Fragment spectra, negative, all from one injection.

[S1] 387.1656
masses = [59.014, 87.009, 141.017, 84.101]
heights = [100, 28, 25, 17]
assignment = ["C2H3O2-", "C3H3O3-", "", ""]
What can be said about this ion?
Ion formula probably C18H27O9-. The spectrum may be mixed. Retention time: 89 s. Energy setting: 30.

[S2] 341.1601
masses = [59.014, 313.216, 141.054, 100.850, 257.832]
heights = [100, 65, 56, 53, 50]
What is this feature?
Ion formula probably C17H25O7-. The spectrum may be mixed. Retention time: 89 s. Energy setting: 30.

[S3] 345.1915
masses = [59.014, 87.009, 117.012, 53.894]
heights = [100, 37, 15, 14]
assignment = ["C2H3O2-", "C3H3O3-", "", ""]
What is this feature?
Ion formula C17H29O7-; adduct and structure open. A better scan would help confirm this. The spectrum may be mixed. Retention time: 89 s. Energy setting: 30.

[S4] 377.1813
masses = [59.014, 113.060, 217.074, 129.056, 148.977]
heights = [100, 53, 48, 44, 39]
assignment = ["C2H3O2-", "C6H9O2-", "", "C6H9O3-", ""]
Which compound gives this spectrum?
Ion formula probably C17H29O9-. A better scan would help confirm this. The spectrum may be mixed. Retention time: 89 s. Energy setting: 30.

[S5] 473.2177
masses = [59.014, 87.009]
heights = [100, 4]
assignment = ["C2H3O2-", "C3H3O3-"]
What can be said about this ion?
Ion formula probably C26H33O8-. A better scan would help confirm this. Retention time: 90 s. Energy setting: 30.

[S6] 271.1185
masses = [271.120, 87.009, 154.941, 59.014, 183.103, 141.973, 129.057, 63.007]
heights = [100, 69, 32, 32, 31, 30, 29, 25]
assignment = ["precursor", "C3H3O3-", "", "C2H3O2-", "C10H15O3- loss of C3H4O3", "", "", ""]
Best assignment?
Ion formula probably C13H19O6-. A better scan would help confirm this. Retention time: 90 s. Energy setting: 30.

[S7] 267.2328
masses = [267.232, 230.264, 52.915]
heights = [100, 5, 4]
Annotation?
Ion formula C17H31O2-; adduct and structure open. A better scan would help confirm this. Retention time: 90 s. Energy setting: 30.

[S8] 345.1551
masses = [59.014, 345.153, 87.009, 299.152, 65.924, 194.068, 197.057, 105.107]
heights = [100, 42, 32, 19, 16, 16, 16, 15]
assignment = ["C2H3O2-", "precursor", "C3H3O3-", "", "", "", "", ""]
Annotation?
Ion formula probably C16H25O8-. Retention time: 90 s. Energy setting: 30.

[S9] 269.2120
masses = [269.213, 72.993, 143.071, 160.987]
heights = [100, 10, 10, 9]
assignment = ["precursor", "C2HO3-", "C7H11O3-", ""]
Identity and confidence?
Ion formula probably C16H29O3-. The spectrum may be mixed. Retention time: 90 s. Energy setting: 30.

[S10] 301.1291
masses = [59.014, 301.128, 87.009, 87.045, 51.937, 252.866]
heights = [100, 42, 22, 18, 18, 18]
assignment = ["C2H3O2-", "precursor", "C3H3O3-", "C4H7O2-", "", ""]
What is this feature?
Ion formula C14H21O7-; adduct and structure open. A better scan would help confirm this. The spectrum may be mixed. Retention time: 90 s. Energy setting: 30.

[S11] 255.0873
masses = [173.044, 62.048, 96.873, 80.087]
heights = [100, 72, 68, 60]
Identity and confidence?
Ion formula C12H15O6-; adduct and structure open. A better scan would help confirm this. The spectrum may be mixed. Retention time: 90 s. Energy setting: 30.

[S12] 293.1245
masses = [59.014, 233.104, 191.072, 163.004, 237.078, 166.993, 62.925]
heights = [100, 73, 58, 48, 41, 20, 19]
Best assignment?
Ion formula probably C12H21O8-. Another ion of the same compound would help confirm this. The spectrum may be mixed. Retention time: 90 s. Energy setting: 30.

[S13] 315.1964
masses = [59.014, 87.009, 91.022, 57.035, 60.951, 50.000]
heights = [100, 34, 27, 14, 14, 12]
assignment = ["C2H3O2-", "C3H3O3-", "", "C3H5O-", "", ""]
What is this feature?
Ion formula C20H27O3-; adduct and structure open. A better scan would help confirm this. The spectrum may be mixed. Retention time: 90 s. Energy setting: 30.

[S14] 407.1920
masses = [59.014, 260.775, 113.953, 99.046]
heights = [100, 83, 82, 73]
assignment = ["C2H3O2-", "", "", "C5H7O2-"]
What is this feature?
Ion formula C18H31O10-; adduct and structure open. A better scan would help confirm this. Retention time: 90 s. Energy setting: 30.

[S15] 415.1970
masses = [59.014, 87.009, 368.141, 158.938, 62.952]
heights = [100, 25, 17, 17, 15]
assignment = ["C2H3O2-", "C3H3O3-", "", "", ""]
Annotation?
Ion formula C20H31O9-; adduct and structure open. A better scan would help confirm this. The spectrum may be mixed. Retention time: 90 s. Energy setting: 30.

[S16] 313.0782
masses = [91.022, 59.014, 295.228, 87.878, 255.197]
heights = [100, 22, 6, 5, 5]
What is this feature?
Candidate ion formulas, none certain: C11H21O6S2-, score 0.73. The first would be C11H22O6S2 as [M-H]-. Assuming C11H21O6S2-: fragment formulas: 91.022 C3H7OS-, 59.014 C2H3O2-. The spectrum may be mixed. Retention time: 90 s. Energy setting: 30.

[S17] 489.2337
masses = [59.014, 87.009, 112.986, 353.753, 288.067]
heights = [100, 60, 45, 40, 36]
assignment = ["C2H3O2-", "C3H3O3-", "", "", ""]
Identity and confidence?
Ion formula probably C23H37O11-. Another ion of the same compound would help confirm this. The spectrum may be mixed. Retention time: 91 s. Energy setting: 30.

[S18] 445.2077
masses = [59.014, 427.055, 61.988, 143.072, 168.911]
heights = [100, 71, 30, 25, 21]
assignment = ["C2H3O2-", "", "", "C7H11O3-", ""]
Best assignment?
Ion formula probably C21H33O10-. Another ion of the same compound would help confirm this. The spectrum may be mixed. Retention time: 91 s. Energy setting: 30.

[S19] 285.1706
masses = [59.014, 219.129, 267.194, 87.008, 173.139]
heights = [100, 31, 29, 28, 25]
assignment = ["C2H3O2-", "", "", "C3H3O3-", ""]
Which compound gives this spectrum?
Ion formula probably C15H25O5-. The spectrum may be mixed. Retention time: 91 s. Energy setting: 30.

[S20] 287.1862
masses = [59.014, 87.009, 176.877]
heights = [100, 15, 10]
assignment = ["C2H3O2-", "C3H3O3-", ""]
Best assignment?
C15H27O5-; most likely C15H28O5 as [M-H]-. No structure assigned. The spectrum may be mixed. Retention time: 91 s. Energy setting: 30.

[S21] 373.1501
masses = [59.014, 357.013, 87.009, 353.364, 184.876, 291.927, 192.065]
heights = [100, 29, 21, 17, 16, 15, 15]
assignment = ["C2H3O2-", "", "C3H3O3-", "", "", "", ""]
Identity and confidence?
Ion formula probably C17H25O9-. A better scan would help confirm this. The spectrum may be mixed. Retention time: 91 s. Energy setting: 30.

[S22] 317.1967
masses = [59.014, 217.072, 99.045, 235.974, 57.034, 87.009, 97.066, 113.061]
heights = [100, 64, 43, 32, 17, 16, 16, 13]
assignment = ["C2H3O2-", "C9H13O6-", "C5H7O2-", "", "C3H5O-", "C3H3O3-", "C6H9O-", "C6H9O2-"]
Identity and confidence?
Ion formula probably C16H29O6-. The spectrum may be mixed. Retention time: 91 s. Energy setting: 30.

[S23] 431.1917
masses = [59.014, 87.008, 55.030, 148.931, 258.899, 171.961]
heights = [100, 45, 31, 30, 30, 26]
assignment = ["C2H3O2-", "C3H3O3-", "", "", "", ""]
Best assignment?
Ion formula probably C20H31O10-. A better scan would help confirm this. The spectrum may be mixed. Retention time: 91 s. Energy setting: 30.

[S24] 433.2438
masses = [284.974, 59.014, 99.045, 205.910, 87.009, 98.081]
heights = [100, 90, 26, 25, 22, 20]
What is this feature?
Ion formula probably C21H37O9-. Another ion of the same compound would help confirm this. The spectrum may be mixed. Retention time: 91 s. Energy setting: 30.

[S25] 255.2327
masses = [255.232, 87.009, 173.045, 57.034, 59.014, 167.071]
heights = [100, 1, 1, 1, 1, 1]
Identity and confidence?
Ion formula probably C16H31O2-. Retention time: 91 s. Energy setting: 30.

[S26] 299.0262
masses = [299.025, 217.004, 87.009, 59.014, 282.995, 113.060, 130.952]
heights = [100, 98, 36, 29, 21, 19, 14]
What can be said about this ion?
Unassigned. The spectrum may be mixed. Retention time: 91 s. Energy setting: 30.

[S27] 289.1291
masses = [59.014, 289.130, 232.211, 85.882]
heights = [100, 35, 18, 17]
assignment = ["C2H3O2-", "precursor", "", ""]
What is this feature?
Ion formula C13H21O7-; adduct and structure open. A better scan would help confirm this. Retention time: 91 s. Energy setting: 30.

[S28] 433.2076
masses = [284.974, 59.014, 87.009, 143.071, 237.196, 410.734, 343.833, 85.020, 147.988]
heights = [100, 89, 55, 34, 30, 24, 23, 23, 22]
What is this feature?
Ion formula probably C20H33O10-. A better scan would help confirm this. Some main peaks are unassigned, so the spectrum may be mixed. The spectrum may be mixed. Retention time: 92 s. Energy setting: 30.

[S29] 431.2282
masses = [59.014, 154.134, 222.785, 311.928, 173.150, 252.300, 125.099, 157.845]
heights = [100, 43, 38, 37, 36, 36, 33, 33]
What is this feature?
Ion formula C21H35O9-; adduct and structure open. A better scan would help confirm this. Some main peaks are unassigned, so the spectrum may be mixed. Retention time: 92 s. Energy setting: 30.

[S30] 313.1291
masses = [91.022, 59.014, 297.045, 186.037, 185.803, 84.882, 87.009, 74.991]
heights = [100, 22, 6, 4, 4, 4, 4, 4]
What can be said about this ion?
Ion formula C15H21O7-; adduct and structure open. Another ion of the same compound would help confirm this. Some main peaks are unassigned, so the spectrum may be mixed. The spectrum may be mixed. Retention time: 92 s. Energy setting: 30.

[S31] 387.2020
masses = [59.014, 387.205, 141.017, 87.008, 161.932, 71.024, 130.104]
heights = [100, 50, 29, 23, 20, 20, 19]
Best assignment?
Unassigned. The spectrum may be mixed. Retention time: 92 s. Energy setting: 30.

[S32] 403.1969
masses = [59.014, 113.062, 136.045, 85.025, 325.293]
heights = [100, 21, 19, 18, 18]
assignment = ["C2H3O2-", "C6H9O2-", "", "", ""]
Annotation?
Ion formula probably C19H31O9-. The spectrum may be mixed. Retention time: 92 s. Energy setting: 30.

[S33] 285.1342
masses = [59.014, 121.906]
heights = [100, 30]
assignment = ["C2H3O2-", ""]
Annotation?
Ion formula probably C14H21O6-. A better scan would help confirm this. The spectrum may be mixed. Retention time: 92 s. Energy setting: 30.

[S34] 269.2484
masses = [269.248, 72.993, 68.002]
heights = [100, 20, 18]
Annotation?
Ion formula probably C17H33O2-. A better scan would help confirm this. The spectrum may be mixed. Retention time: 92 s. Energy setting: 30.

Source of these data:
Organism or sample type: Caenorhabditis elegans
Acquired on: Thermo Orbitrap ID-X Tribrid
Preparation in this study: ~5,000 day 1 adult worms, Folch extraction with LipidSplash standards; reversed phase C18 UHPLC (Accucore), Orbitrap ID-X, positive and negative ESI, data-dependent MS2.
Study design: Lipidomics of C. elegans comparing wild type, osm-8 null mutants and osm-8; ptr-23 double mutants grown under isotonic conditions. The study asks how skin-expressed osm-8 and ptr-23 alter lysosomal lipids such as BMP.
Sample: time: day 1 adult; material: whole worms (day 1 adults); genotype: osm-8(dr170) mutant; method: negative mode lipidomics, C18; medium: NGM plates with OP50, 51 mM NaCl
Project: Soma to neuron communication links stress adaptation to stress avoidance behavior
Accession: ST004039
